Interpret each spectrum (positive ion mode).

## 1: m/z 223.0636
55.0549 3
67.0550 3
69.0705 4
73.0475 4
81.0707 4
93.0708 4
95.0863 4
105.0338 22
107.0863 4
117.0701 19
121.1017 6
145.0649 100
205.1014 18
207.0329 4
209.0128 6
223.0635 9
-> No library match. No formula scored well. By mass alone: 145.0649 C10H9O+, 117.0701 C9H9+. RT = 679 s

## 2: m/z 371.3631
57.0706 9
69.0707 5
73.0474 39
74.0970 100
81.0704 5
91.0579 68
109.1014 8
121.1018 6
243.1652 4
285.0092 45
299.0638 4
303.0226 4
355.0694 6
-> Ion formula probably C22H47N2O2+. A better scan would help confirm this. Some main peaks are unassigned, so the spectrum may be mixed. RT = 684 s

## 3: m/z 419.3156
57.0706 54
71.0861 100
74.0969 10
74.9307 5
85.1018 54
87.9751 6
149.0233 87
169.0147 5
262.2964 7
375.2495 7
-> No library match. No formula scored well. By mass alone: 149.0233 C8H5O3+, 85.1018 C6H13+, 74.0969 C4H12N+, 71.0861 C5H11+. Possible markers: 149.0233 (phthalate). RT = 687 s

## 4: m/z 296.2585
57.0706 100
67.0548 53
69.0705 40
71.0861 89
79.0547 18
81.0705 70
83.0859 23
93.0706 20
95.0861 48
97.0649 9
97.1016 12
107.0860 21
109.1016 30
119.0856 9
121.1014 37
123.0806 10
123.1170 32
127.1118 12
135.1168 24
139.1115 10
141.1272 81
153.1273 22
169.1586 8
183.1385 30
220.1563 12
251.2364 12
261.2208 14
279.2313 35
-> C18H34NO2+; most likely C18H30O2 as [M+NH4]+. No structure assigned. RT = 693 s.
Fragment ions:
  183.1385: C11H19O2+
  169.1586: C11H21O+
  153.1273: C10H17O+
  141.1272: C9H17O+
  139.1115: C9H15O+
  135.1168: C10H15+
  127.1118: C8H15O+
  123.1170: C9H15+
  123.0806: C8H11O+
  121.1014: C9H13+
  119.0856: C9H11+
  109.1016: C8H13+
  107.0860: C8H11+
  97.1016: C7H13+
  97.0649: C6H9O+
  95.0861: C7H11+
  93.0706: C7H9+
  83.0859: C6H11+
  81.0705: C6H9+
  79.0547: C6H7+
  71.0861: C5H11+
  69.0705: C5H9+
  67.0548: C5H7+
  57.0706: C4H9+

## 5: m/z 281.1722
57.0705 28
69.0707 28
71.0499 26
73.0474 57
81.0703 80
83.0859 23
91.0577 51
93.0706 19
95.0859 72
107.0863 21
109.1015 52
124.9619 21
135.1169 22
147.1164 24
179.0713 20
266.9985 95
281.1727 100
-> Ion formula probably C14H26NaO4+. RT = 694 s.
Fragment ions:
  281.1727: precursor
  147.1164: C11H15+
  135.1169: C10H15+
  109.1015: C8H13+
  107.0863: C8H11+
  95.0859: C7H11+
  93.0706: C7H9+
  83.0859: C6H11+
  81.0703: C6H9+
  71.0499: C4H7O+
  69.0707: C5H9+
  57.0705: C4H9+
Structure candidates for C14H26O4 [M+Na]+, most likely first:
  Tetradecanedioic acid, O=C(O)CCCCCCCCCCCCC(=O)O: 0.36
  not listed: 0.64

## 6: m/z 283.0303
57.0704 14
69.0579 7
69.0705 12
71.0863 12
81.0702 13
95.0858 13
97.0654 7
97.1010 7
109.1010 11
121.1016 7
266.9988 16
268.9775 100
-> Reads as inorganic or metal-containing ion. A better scan would help confirm this. RT = 698 s

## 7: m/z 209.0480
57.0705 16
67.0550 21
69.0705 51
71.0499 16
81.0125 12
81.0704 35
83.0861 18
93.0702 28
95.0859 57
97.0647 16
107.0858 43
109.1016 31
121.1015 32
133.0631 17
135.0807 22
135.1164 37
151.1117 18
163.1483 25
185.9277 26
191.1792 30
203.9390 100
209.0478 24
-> Reads as inorganic or metal-containing ion. A better scan would help confirm this. RT = 698 s

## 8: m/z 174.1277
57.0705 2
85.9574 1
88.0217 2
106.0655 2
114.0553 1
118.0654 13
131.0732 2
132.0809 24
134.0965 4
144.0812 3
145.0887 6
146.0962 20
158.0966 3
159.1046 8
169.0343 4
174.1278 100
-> [M+H]+ of C12H15N, probably 2,2,4-Trimethyl-1,2-dihydroquinoline, CC1=CC(C)(C)Nc2ccccc21. Class: Quinolines and derivatives. RT = 702 s.
Fragment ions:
  174.1278: precursor
  159.1046: C11H13N+•
  158.0966: C11H12N+ (loss of CH4)
  146.0962: C10H12N+ (loss of C2H4)
  145.0887: C10H11N+•
  144.0812: C10H10N+ (loss of C2H6)
  134.0965: C9H12N+ (loss of C3H4)
  132.0809: C9H10N+ (loss of C3H6)
  118.0654: C8H8N+ (loss of C4H8)
  106.0655: C7H8N+ (loss of C5H8)
  57.0705: C4H9+
Structure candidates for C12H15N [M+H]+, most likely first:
  2,2,4-Trimethyl-1,2-dihydroquinoline, CC1=CC(C)(C)Nc2ccccc21: 0.85
  not listed: 0.15

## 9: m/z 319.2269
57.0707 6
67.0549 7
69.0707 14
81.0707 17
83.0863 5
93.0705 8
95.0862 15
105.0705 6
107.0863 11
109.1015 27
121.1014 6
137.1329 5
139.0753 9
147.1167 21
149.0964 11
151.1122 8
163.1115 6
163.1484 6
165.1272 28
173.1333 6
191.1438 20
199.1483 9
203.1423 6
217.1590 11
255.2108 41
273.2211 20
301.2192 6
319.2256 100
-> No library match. No formula scored well. Neutral losses: CH2O2 to 273.2211, CH2O2 + H2O to 255.2108. By mass alone: 173.1333 C13H17+, 163.1484 C12H19+, 151.1122 C10H15O+, 149.0964 C10H13O+, 137.1329 C10H17+, 121.1014 C9H13+, 109.1015 C8H13+, 105.0705 C8H9+, 95.0862 C7H11+, 93.0705 C7H9+. RT = 702 s

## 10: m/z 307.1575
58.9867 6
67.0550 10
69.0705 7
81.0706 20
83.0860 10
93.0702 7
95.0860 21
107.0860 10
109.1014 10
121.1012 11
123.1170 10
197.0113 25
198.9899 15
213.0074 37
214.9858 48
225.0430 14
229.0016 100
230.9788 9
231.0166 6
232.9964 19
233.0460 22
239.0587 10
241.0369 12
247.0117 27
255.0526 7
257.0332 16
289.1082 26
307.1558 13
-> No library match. No formula scored well. By mass alone: 123.1170 C9H15+, 121.1012 C9H13+, 109.1014 C8H13+, 107.0860 C8H11+, 95.0860 C7H11+, 93.0702 C7H9+, 83.0860 C6H11+. RT = 713 s

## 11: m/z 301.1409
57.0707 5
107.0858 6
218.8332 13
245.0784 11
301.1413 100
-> C16H22NaO4+; most likely C16H22O4 as [M+Na]+. No structure assigned. RT = 715 s.
Fragment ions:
  301.1413: precursor
  245.0784: C12H14NaO4+ (loss of C4H8)
  107.0858: C8H11+
  57.0707: C4H9+

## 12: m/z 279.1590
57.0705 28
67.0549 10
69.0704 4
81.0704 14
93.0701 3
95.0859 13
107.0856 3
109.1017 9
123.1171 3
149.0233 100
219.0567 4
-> [M+H]+ of C16H22O4; a weak lead is Dibutyl phthalate, CCCCOC(=O)c1ccccc1C(=O)OCCCC or something close to it. Class: Benzene and substituted derivatives. RT = 715 s.
Fragment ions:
  149.0233: C8H5O3+
  109.1017: C8H13+
  95.0859: C7H11+
  81.0704: C6H9+
  69.0704: C5H9+
  67.0549: C5H7+
  57.0705: C4H9+
Structure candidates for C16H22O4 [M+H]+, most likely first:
  Dibutyl phthalate, CCCCOC(=O)c1ccccc1C(=O)OCCCC: 0.66
  Diisobutyl phthalate, CC(C)COC(=O)c1ccccc1C(=O)OCC(C)C: 0.06
  not listed: 0.28

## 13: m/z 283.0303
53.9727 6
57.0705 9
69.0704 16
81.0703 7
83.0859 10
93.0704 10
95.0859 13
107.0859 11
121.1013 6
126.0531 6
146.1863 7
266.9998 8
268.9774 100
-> Reads as inorganic or metal-containing ion. A better scan would help confirm this. RT = 719 s

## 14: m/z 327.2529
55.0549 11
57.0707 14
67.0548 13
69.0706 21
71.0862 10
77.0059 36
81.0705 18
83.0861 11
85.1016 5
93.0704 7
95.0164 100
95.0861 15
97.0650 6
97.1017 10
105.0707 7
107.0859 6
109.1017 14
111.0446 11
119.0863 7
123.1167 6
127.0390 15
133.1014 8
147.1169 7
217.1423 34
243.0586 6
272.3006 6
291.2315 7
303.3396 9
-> Ion formula probably C19H35O4+. RT = 724 s

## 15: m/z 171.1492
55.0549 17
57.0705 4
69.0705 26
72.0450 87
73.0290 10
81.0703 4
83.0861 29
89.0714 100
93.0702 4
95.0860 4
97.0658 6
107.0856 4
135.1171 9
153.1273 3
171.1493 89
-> [M+H]+ of C9H18N2O; a weak lead is 3-Cyclohexyl-1,1-dimethylurea, CN(C)C(=O)NC1CCCCC1 or something close to it. RT = 725 s.
Fragment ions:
  171.1493: precursor
  97.0658: C6H9O+ (loss of C3H10N2)
  93.0702: C7H9+ (loss of C2H10N2O)
  89.0714: C3H9N2O+ (loss of C6H10)
  83.0861: C6H11+ (loss of C3H8N2O)
  72.0450: C3H6NO+ (loss of C6H13N)
  69.0705: C5H9+
  55.0549: C4H7+
Structure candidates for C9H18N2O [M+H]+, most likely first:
  3-Cyclohexyl-1,1-dimethylurea, CN(C)C(=O)NC1CCCCC1: 0.30
  not listed: 0.70

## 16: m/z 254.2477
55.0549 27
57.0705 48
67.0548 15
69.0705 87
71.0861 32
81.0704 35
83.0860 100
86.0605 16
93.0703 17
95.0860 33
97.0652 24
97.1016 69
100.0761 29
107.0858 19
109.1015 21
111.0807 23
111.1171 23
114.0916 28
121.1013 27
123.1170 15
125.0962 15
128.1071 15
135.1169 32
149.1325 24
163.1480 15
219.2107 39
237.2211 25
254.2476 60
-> C16H32NO+; most likely C16H31NO as [M+H]+. No structure assigned. Class: Fatty Acyls. RT = 726 s.
Fragment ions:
  254.2476: precursor
  237.2211: C16H29O+ (loss of NH3)
  219.2107: C16H27+ (loss of H2O + NH3)
  135.1169: C10H15+
  128.1071: C7H14NO+
  125.0962: C8H13O+
  123.1170: C9H15+
  121.1013: C9H13+
  114.0916: C6H12NO+
  111.1171: C8H15+
  111.0807: C7H11O+
  109.1015: C8H13+
  107.0858: C8H11+
  100.0761: C5H10NO+
  97.1016: C7H13+
  97.0652: C6H9O+
  95.0860: C7H11+
  93.0703: C7H9+
  86.0605: C4H8NO+
  83.0860: C6H11+
  81.0704: C6H9+
  71.0861: C5H11+
  69.0705: C5H9+
  67.0548: C5H7+
  57.0705: C4H9+
  55.0549: C4H7+

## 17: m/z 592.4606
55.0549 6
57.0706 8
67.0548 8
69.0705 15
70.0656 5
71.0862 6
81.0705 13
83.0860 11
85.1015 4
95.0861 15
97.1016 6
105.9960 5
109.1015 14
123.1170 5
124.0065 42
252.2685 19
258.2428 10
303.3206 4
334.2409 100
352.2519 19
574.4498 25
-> [M+H]+ of C32H65NO6S; a weak lead is CC(C)CCCCCCCCCCCC(O)C(CS(=O)(=O)O)NC(=O)C(O)CCCCCCCCCCC(C)C or something close to it. RT = 728 s.
Fragment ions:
  574.4498: C32H64NO5S+ (loss of H2O)
  352.2519: C17H38NO4S+
  334.2409: C17H36NO3S+
  258.2428: C15H32NO2+
  252.2685: C17H34N+
  124.0065: C2H6NO3S+
  123.1170: C9H15+
  109.1015: C8H13+
  105.9960: C2H4NO2S+
  97.1016: C7H13+
  95.0861: C7H11+
  83.0860: C6H11+
  81.0705: C6H9+
  71.0862: C5H11+
  70.0656: C4H8N+
  69.0705: C5H9+
  67.0548: C5H7+
  57.0706: C4H9+
  55.0549: C4H7+
Structure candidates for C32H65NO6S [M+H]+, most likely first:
  CC(C)CCCCCCCCCCCC(O)C(CS(=O)(=O)O)NC(=O)C(O)CCCCCCCCCCC(C)C: 0.35
  CCCCCCCCCCCCCCC(O)C(CS(=O)(=O)O)NC(=O)C(O)CCCCCCCCCCCCC: 0.12
  not listed: 0.53

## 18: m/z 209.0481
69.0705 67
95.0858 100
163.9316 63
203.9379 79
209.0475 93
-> Reads as inorganic or metal-containing ion. A better scan would help confirm this. RT = 728 s

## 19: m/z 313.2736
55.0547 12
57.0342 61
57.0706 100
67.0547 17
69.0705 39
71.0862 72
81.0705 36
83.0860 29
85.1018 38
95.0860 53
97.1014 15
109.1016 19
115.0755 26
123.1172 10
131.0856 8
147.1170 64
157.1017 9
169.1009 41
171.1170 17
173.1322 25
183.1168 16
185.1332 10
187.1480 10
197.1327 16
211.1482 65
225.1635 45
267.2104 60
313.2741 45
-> A weak lead: MG 16:0, C19H38O4, [M+H-H2O]+. RT = 729 s.
Fragment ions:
  313.2741: precursor
  147.1170: C11H15+
  131.0856: C10H11+
  123.1172: C9H15+
  115.0755: C6H11O2+
  109.1016: C8H13+
  97.1014: C7H13+
  95.0860: C7H11+
  85.1018: C6H13+
  83.0860: C6H11+
  81.0705: C6H9+
  71.0862: C5H11+
  69.0705: C5H9+
  67.0547: C5H7+
  57.0706: C4H9+
  57.0342: C3H5O+
  55.0547: C4H7+

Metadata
Organism: Nostoc punctiforme PCC 73102
Instrument: Q Exactive HF
Sample: extract: solid-phase extraction of supernatant; material: culture supernatant (SPE); method: C18 reverse phase, positive ESI, Q Exactive HF
Data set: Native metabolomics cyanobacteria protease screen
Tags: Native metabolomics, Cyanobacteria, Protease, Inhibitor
